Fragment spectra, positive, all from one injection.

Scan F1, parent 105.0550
103.055:9 95.050:12 87.045:100[C4H7O2+ (loss of H2O)] 87.009:5 79.055:12 77.039:3 69.035:12[C4H5O+ (loss of 2 H2O)]
-> Ion C4H9O3+, likely [M+H]+ of C4H8O3; structure open. RT 10.4 min.

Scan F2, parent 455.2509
320.161:4 251.140:15[C13H19N2O3+] 223.145:10[C12H19N2O2+] 205.119:18[C8H17N2O4+] 187.108:3 159.113:8[C7H15N2O2+] 138.055:23[C7H8NO2+] 118.087:8[C5H12NO2+] 112.076:4 110.061:15[C6H8NO+] 86.097:100[C5H12N+] 84.082:6[C5H10N+] 72.082:3 60.045:5[C2H6NO+]
-> Ion C21H35N4O7+, likely [M+H]+ of C21H34N4O7; structure open. Likely class: Carboxylic acids and derivatives. RT 10.7 min.

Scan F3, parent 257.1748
221.118:35 211.132:15 203.107:15 194.082:100 193.123:49[C12H17O2+ (loss of C2H8O2)] 175.112:22[C12H15O+ (loss of C2H10O3)] 151.112:15[C10H15O+] 150.092:15 113.060:58[C6H9O2+] 111.081:40[C7H11O+] 111.045:39[C6H7O2+] 109.065:17[C7H9O+] 101.060:41[C5H9O2+] 99.045:27[C5H7O2+]
-> The ion is C14H25O4+. Another ion of the same compound would help confirm this. RT 11.2 min.

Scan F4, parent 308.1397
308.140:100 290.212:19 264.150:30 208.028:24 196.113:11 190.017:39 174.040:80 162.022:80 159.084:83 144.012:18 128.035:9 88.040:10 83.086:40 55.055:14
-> Mass differences fit CO2 to 264.150. Low-mass fragments fit 88.040 C3H6NO2+, 83.086 C6H11+, 55.055 C4H7+. RT 10.6 min.

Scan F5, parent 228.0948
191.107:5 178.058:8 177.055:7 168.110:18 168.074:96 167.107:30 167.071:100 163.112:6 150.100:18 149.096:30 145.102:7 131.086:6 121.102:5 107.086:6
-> Ion C11H15O5+, likely [M+H]+ of C11H14O5; structure open. The selected precursor is its M+1 isotope peak. RT 10.5 min.

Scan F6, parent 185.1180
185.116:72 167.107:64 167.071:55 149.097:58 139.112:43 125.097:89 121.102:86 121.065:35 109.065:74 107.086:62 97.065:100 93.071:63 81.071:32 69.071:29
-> Mass differences fit H2O to 167.107, 2 H2O to 149.097, C2H4O2 to 125.097, CH2O2 + H2O to 121.102. Low-mass fragments fit 121.102 C9H13+, 109.065 C7H9O+, 107.086 C8H11+, 97.065 C6H9O+, 93.071 C7H9+, 81.071 C6H9+, 69.071 C5H9+. RT 11.2 min.

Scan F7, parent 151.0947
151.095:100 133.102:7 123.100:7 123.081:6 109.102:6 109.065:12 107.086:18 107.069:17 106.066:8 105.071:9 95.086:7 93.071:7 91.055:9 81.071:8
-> Best ion formula, uncertain: C9H12NO+. The selected precursor is its M+1 isotope peak. RT 11.3 min.

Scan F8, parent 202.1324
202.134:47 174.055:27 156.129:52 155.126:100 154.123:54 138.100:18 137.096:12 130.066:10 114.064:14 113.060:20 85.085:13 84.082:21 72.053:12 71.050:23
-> Low-mass fragments fit 130.066 C9H8N+, 84.082 C5H10N+. Commonly read as 84.082 (lysine or pipecolate immonium), though other structures fit. RT 11.1 min.

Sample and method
Sample origin: Mus musculus
Instrument: Q-Exactive
Preparation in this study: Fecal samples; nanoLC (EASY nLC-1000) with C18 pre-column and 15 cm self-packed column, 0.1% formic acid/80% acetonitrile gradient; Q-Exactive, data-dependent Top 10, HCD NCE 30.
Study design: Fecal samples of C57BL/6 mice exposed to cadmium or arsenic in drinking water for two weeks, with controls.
Material: feces
Method: nanoLC Q-Exactive positive DDA
Time: 2 weeks exposure
Strain: C57BL/6
Medium: drinking water
Data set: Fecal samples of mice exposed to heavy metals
